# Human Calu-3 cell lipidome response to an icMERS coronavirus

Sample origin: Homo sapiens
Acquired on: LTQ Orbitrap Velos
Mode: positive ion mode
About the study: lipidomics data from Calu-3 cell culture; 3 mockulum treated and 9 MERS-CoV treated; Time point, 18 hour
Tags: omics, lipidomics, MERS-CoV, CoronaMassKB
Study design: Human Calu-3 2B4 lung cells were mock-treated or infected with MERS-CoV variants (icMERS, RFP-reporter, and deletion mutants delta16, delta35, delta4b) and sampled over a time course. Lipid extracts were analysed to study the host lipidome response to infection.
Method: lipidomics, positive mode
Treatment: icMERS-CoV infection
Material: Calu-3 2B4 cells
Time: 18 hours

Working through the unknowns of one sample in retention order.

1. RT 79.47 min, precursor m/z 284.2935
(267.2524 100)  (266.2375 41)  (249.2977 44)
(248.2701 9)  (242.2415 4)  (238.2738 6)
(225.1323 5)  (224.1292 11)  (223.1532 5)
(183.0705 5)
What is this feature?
Best ion formula, uncertain: C18H38NO+. Much of the strong signal is not assigned to this ion.

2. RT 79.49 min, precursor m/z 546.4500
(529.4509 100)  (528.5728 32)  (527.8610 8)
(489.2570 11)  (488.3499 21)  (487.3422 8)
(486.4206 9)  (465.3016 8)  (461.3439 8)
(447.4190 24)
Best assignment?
Best ion formula, uncertain: C34H60NO4+. This scan alone may not settle the call.

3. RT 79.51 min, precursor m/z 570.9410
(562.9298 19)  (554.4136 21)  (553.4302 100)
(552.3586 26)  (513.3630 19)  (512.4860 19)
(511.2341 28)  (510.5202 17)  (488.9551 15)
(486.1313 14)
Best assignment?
Reads as inorganic or metal-containing ion. This scan alone may not settle the call. Estimated probability 0.78.

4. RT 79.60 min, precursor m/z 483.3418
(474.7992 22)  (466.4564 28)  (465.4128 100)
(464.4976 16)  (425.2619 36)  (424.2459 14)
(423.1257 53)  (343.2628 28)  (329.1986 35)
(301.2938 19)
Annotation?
Ion formula C29H48NaO4+; adduct and structure open. This scan alone may not settle the call.

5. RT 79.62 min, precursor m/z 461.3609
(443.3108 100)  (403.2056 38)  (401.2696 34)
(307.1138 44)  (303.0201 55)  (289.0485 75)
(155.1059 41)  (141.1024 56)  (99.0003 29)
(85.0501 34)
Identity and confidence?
Ion formula C29H49O4+; adduct and structure open. This scan alone may not settle the call. Much of the strong signal is not assigned to this ion.

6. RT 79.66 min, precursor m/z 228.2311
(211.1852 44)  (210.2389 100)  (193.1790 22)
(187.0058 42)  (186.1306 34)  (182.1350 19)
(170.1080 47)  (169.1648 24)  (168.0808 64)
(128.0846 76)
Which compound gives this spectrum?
Best ion formula, uncertain: C14H30NO+. Much of the strong signal is not assigned to this ion.

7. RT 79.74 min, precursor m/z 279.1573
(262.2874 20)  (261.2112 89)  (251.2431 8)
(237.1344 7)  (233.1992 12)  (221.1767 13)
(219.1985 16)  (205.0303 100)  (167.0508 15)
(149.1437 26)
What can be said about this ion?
Ion formula C16H23O4+; adduct and structure open. This scan alone may not settle the call. Much of the strong signal is not assigned to this ion.

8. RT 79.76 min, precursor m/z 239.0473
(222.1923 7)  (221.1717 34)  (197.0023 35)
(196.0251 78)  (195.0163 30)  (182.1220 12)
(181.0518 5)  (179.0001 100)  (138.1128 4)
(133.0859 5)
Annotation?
Mass differences fit C3H6 to 197.0023.

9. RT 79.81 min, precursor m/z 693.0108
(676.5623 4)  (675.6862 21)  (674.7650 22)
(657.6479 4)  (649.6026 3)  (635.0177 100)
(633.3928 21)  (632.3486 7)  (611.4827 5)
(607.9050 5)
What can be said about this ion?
Reads as inorganic or metal-containing ion. This scan alone may not settle the call. Estimated probability 0.78.

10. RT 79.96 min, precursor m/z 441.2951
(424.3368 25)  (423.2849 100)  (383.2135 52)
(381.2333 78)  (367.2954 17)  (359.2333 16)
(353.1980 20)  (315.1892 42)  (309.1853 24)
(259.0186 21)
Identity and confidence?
Ion formula C26H42NaO4+; adduct and structure open. Another ion of the same compound would help confirm this.

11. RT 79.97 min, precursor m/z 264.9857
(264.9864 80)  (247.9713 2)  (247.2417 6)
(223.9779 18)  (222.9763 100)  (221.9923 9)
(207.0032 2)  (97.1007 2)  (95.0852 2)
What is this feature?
Mass differences fit C2H2O to 222.9763. Tentative formulas, best first: C4H11O9P2+ 0.10.

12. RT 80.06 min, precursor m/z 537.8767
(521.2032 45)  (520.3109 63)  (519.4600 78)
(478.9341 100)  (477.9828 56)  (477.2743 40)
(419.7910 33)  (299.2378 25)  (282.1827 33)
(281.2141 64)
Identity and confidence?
Reads as inorganic or metal-containing ion. This scan alone may not settle the call. Estimated probability 0.78.

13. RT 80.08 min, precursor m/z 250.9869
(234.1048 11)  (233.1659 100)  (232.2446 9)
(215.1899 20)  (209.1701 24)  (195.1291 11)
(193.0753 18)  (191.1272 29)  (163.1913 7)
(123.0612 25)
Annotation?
Reads as inorganic or metal-containing ion. This scan alone may not settle the call. Estimated probability 0.78.

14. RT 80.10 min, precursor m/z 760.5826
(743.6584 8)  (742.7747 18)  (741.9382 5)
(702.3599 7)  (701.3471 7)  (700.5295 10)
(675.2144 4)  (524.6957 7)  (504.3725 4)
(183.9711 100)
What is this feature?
Best ion formula, uncertain: C42H83NO8P+. This scan alone may not settle the call. Much of the strong signal is not assigned to this ion.

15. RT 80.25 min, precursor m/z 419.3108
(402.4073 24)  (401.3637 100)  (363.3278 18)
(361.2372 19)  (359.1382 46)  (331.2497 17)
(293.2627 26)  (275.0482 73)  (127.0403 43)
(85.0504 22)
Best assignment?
Best ion formula, uncertain: C24H44NaO4+. This scan alone may not settle the call. Much of the strong signal is not assigned to this ion.

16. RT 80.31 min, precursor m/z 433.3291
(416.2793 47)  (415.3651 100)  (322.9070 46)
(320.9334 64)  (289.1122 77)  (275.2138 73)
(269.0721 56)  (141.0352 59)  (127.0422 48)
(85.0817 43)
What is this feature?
Best ion formula, uncertain: C27H45O4+. This scan alone may not settle the call. Much of the strong signal is not assigned to this ion.

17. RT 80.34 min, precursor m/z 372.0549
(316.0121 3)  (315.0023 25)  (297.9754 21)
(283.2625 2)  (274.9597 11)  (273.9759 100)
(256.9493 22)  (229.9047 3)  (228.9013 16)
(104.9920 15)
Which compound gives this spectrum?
Reads as inorganic or metal-containing ion. Estimated probability 0.80.

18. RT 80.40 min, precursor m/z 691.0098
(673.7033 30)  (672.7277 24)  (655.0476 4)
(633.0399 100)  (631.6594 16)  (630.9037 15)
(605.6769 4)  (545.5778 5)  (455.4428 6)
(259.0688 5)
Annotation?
Reads as inorganic or metal-containing ion. This scan alone may not settle the call. Estimated probability 0.76.

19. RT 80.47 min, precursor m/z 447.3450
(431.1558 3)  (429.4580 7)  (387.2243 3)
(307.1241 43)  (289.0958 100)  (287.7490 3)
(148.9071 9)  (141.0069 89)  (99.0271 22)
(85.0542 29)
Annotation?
Best ion formula, uncertain: C28H47O4+. This scan alone may not settle the call. Much of the strong signal is not assigned to this ion.

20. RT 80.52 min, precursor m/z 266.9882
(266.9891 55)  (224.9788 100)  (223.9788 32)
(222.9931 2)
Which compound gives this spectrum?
Reads as inorganic or metal-containing ion. Estimated probability 0.80.

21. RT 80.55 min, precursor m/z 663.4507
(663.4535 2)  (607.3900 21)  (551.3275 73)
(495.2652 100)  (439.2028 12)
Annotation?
[M+H]+ of C42H63O4P; best candidate, uncertain: Tris(2,4-di-tert-butylphenyl)phosphate, CC(C)(C)c1ccc(OP(=O)(Oc2ccc(C(C)(C)C)cc2C(C)(C)C)Oc2ccc(C(C)(C)C)cc2C(C)(C)C)c(C(C)(C)C)c1. Likely class: Organic phosphoric acids and derivatives. Estimated probability 0.54.
Possible structures for C42H63O4P [M+H]+ (probability): Tris(2,4-di-tert-butylphenyl)phosphate, CC(C)(C)c1ccc(OP(=O)(Oc2ccc(C(C)(C)C)cc2C(C)(C)C)Oc2ccc(C(C)(C)C)cc2C(C)(C)C)c(C(C)(C)C)c1 0.54 | tris(3,5-ditert-butylphenyl) phosphate, CC(C)(C)c1cc(OP(=O)(Oc2cc(C(C)(C)C)cc(C(C)(C)C)c2)Oc2cc(C(C)(C)C)cc(C(C)(C)C)c2)cc(C(C)(C)C)c1 0.04 | none of these 0.42
Annotated peaks: 663.4535 precursor | 607.3900 C38H56O4P+ loss of C4H8 | 551.3275 C34H48O4P+ | 495.2652 C30H40O4P+ | 439.2028 C26H32O4P+

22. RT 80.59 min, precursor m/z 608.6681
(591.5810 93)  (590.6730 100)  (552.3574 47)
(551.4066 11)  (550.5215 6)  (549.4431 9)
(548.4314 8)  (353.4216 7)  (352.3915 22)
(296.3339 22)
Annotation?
Reads as inorganic or metal-containing ion. Estimated probability 0.80.

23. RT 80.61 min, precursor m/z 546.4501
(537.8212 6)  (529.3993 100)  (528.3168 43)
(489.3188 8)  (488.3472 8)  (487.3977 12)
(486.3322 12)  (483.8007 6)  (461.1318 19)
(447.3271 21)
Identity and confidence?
Best ion formula, uncertain: C34H60NO4+. This scan alone may not settle the call. Much of the strong signal is not assigned to this ion.

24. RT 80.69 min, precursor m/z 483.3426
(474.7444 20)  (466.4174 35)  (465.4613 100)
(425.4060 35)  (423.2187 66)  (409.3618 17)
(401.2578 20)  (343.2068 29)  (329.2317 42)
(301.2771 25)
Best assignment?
Best ion formula, uncertain: C29H48NaO4+. Another ion of the same compound would help confirm this.

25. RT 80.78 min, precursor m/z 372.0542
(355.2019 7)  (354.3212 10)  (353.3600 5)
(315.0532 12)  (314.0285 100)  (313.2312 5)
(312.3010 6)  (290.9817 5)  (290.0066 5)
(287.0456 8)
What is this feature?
Reads as inorganic or metal-containing ion. This scan alone may not settle the call. Estimated probability 0.78.

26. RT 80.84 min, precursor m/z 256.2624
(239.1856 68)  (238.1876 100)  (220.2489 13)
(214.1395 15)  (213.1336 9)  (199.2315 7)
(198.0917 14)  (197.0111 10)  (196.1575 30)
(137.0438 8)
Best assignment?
Best ion formula, uncertain: C16H34NO+. This scan alone may not settle the call. Much of the strong signal is not assigned to this ion.

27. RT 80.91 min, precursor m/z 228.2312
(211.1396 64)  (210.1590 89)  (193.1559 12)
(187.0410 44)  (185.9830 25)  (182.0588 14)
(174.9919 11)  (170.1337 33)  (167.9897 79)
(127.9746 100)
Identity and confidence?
Best ion formula, uncertain: C14H30NO+. This scan alone may not settle the call. Much of the strong signal is not assigned to this ion.

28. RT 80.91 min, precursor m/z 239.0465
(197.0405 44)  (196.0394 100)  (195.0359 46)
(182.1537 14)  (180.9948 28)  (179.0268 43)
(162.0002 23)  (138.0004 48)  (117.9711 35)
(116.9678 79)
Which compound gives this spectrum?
Reads as inorganic or metal-containing ion. This scan alone may not settle the call. Estimated probability 0.75.

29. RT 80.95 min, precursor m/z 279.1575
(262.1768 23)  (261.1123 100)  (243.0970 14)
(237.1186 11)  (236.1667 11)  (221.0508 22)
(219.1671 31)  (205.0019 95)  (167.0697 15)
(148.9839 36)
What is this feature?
Best ion formula, uncertain: C16H23O4+. This scan alone may not settle the call. Much of the strong signal is not assigned to this ion.

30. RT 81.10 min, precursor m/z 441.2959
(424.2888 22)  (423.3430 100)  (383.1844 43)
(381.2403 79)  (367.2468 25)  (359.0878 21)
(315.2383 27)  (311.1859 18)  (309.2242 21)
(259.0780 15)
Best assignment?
Best ion formula, uncertain: C26H42NaO4+. Another ion of the same compound would help confirm this.
